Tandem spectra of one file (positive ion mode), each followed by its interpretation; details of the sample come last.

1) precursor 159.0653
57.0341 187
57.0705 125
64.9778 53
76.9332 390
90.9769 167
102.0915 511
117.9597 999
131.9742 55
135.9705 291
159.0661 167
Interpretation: Likely inorganic or metal-containing ion. This scan alone may not settle the call. Estimated probability 0.78. It comes off at 8.0 min.

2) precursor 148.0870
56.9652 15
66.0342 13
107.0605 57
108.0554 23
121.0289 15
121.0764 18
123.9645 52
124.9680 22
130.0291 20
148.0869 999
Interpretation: Composition C8H10N3+; not identified further. It comes off at 8.0 min.

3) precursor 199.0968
59.0497 191 C3H7O+
74.0967 780
80.9481 57
91.0544 999 C7H7+
100.0759 337
109.0281 57 C6H5O2+ loss of C4H10O2
141.0552 205 C7H9O3+ loss of C3H6O
149.9124 50
158.1545 258
199.0983 460 C10H15O4+ precursor
Interpretation: C10H15O4+; most likely C10H14O4 as [M+H]+. No structure assigned. Estimated probability 0.81. It comes off at 8.1 min.

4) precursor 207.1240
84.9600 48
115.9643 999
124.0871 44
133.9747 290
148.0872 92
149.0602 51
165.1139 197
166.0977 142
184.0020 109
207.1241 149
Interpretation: Composition C10H15N4O+; not identified further. This scan alone may not settle the call. Some main peaks are unassigned, so the spectrum may be mixed. It comes off at 8.1 min.

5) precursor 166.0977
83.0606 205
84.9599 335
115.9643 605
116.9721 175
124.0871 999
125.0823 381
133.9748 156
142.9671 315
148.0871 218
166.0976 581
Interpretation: Ion formula probably C8H12N3O+. It comes off at 8.1 min.

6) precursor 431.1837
57.0704 495 C4H9+
156.1378 77 C9H18NO+
159.0786 63
162.0331 51
224.2334 54
243.0726 128
390.2508 59
431.1838 999 C18H36N2NaO2S3+ precursor
Interpretation: [M+Na]+ of C18H36N2O2S3; best candidate, uncertain: S-(dibutylcarbamoyldisulfanyl) N,N-dibutylcarbamothioate, CCCCN(CCCC)C(=O)SSSC(=O)N(CCCC)CCCC. This ion alone may not settle the call. Estimated probability 0.60. It comes off at 8.1 min.

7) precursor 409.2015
57.0705 999 C4H9+
100.0759 136 C5H10NO+
156.1383 681 C9H18NO+
Interpretation: [M+H]+ of C18H36N2O2S3; best candidate, uncertain: S-(dibutylcarbamoyldisulfanyl) N,N-dibutylcarbamothioate, CCCCN(CCCC)C(=O)SSSC(=O)N(CCCC)CCCC. Estimated probability 0.66. It comes off at 8.2 min.
Possible structures for C18H36N2O2S3 [M+H]+ (probability): S-(dibutylcarbamoyldisulfanyl) N,N-dibutylcarbamothioate, CCCCN(CCCC)C(=O)SSSC(=O)N(CCCC)CCCC (66%) | other (34%)

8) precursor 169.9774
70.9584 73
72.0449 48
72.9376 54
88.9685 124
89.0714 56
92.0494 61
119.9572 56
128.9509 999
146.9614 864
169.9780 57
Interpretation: Likely inorganic or metal-containing ion. Estimated probability 0.80. It comes off at 8.2 min.

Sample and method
Sample origin: Homo sapiens
Instrument: Q Exactive
This injection: time: 19:00 h; extract: 80% methanol; material: saliva
Data set: SEED - Saliva Dataset
MassIVE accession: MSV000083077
